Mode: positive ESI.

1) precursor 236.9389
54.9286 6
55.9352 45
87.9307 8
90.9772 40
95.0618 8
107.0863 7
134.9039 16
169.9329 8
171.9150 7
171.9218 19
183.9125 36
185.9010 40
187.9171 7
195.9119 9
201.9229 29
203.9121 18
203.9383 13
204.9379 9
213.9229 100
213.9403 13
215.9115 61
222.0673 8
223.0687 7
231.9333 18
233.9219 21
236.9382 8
Likely inorganic or metal-containing ion. Observed at 5 s.

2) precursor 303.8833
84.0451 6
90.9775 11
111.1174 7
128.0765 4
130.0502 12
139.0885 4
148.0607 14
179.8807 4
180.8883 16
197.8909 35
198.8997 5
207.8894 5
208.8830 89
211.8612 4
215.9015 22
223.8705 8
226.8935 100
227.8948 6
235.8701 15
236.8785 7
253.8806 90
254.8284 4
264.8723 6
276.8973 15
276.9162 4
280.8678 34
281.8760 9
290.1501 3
Likely inorganic or metal-containing ion. Observed at 6 s.

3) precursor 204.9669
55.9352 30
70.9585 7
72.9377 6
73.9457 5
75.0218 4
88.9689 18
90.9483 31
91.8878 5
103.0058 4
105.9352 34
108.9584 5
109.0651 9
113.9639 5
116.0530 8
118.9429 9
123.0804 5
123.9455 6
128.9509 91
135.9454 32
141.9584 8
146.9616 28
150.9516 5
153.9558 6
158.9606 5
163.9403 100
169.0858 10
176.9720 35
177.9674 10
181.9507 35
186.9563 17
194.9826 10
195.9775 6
Likely inorganic or metal-containing ion. Observed at 6 s.

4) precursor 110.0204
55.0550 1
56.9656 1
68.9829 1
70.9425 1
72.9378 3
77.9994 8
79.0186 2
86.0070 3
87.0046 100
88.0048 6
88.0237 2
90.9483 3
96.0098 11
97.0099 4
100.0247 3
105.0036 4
Probably not a sample metabolite as such: magnesium adduct ion, MgC2H4N3O+. This scan alone may not settle the call. Observed at 7 s.

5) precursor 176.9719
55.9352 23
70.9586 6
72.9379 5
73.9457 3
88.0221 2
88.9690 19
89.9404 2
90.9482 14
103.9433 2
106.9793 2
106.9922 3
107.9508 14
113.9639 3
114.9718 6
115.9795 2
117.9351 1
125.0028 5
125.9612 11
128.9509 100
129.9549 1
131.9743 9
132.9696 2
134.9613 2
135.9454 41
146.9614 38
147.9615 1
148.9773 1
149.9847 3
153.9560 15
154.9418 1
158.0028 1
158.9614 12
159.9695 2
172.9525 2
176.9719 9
Likely inorganic or metal-containing ion. Observed at 7 s.

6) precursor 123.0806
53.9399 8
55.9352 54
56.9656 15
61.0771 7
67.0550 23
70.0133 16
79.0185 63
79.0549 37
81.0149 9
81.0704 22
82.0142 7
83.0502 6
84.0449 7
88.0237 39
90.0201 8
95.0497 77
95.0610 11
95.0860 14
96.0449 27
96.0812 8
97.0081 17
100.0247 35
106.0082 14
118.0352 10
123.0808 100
C8H11O+; most likely C8H10O as [M+H]+. No structure assigned. Observed at 7 s.

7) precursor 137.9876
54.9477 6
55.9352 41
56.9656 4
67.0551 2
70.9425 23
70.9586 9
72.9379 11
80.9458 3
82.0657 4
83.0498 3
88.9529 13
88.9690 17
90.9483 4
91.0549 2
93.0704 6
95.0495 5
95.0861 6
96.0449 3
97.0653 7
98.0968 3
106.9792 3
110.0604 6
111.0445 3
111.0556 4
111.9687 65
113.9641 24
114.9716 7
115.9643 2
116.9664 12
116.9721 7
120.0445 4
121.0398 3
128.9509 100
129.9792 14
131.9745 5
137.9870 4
Likely inorganic or metal-containing ion. Observed at 8 s.

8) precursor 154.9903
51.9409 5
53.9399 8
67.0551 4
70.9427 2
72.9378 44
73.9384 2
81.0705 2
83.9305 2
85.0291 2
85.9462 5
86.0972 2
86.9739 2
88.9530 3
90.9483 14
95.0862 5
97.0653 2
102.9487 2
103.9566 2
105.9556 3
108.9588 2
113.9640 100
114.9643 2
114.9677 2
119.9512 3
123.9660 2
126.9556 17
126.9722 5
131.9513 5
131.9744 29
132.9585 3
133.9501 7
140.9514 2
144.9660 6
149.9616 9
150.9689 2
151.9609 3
Likely inorganic or metal-containing ion. Observed at 9 s.

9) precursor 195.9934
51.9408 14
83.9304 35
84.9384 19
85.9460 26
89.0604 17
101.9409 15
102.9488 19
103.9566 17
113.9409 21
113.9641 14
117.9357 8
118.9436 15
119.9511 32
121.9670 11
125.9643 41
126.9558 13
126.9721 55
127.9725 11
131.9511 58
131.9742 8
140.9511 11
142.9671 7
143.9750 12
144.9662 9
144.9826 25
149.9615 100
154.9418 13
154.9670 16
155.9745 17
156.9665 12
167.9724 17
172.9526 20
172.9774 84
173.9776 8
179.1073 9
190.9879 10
Likely inorganic or metal-containing ion. Observed at 12 s.

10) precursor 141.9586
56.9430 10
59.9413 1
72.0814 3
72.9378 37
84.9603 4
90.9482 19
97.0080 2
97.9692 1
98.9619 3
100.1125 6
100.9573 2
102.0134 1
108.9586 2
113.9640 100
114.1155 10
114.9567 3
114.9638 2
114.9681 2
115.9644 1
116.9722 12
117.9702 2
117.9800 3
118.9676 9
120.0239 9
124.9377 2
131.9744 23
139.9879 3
Likely inorganic or metal-containing ion. Observed at 13 s.

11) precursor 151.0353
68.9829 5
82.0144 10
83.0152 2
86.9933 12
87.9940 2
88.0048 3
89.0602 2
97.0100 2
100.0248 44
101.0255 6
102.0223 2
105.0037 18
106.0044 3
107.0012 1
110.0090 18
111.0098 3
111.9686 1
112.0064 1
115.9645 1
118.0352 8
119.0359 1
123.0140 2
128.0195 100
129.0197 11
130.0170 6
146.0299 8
Probably not a sample metabolite as such: magnesium adduct ion, MgC5H7N2O2+. Observed at 13 s.

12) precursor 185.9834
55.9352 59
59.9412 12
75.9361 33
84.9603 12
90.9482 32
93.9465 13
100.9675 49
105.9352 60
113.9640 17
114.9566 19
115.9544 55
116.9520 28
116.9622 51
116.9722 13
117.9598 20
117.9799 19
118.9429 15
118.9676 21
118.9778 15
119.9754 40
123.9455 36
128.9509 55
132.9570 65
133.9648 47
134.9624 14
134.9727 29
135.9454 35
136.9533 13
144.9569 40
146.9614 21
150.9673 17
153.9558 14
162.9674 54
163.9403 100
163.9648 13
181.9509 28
Likely inorganic or metal-containing ion. Observed at 14 s.

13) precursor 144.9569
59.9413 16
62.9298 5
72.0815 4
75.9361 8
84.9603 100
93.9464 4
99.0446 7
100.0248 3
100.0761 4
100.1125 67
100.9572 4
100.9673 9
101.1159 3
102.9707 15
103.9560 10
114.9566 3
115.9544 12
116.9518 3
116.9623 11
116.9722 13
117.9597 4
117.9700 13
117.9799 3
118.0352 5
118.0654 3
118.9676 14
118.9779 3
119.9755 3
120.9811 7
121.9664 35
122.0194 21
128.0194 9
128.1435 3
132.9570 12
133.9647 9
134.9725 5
Likely inorganic or metal-containing ion. Observed at 14 s.

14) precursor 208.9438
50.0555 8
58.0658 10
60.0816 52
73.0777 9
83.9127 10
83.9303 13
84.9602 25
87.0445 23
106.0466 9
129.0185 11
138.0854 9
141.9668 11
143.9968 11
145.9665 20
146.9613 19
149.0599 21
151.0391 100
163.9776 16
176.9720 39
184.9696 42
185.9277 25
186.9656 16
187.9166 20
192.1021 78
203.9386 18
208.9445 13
Likely inorganic or metal-containing ion. This scan alone may not settle the call. Observed at 15 s.

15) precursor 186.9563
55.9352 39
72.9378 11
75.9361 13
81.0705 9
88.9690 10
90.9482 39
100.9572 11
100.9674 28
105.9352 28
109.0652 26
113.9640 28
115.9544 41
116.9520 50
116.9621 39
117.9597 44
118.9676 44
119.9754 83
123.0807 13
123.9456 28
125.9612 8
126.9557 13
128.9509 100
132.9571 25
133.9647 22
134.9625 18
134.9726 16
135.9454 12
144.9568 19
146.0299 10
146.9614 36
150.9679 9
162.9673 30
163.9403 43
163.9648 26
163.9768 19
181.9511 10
Likely inorganic or metal-containing ion. Observed at 16 s.

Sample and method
Acquired on: Q Exactive
Study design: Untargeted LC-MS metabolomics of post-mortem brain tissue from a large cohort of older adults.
Run type: blank
Project: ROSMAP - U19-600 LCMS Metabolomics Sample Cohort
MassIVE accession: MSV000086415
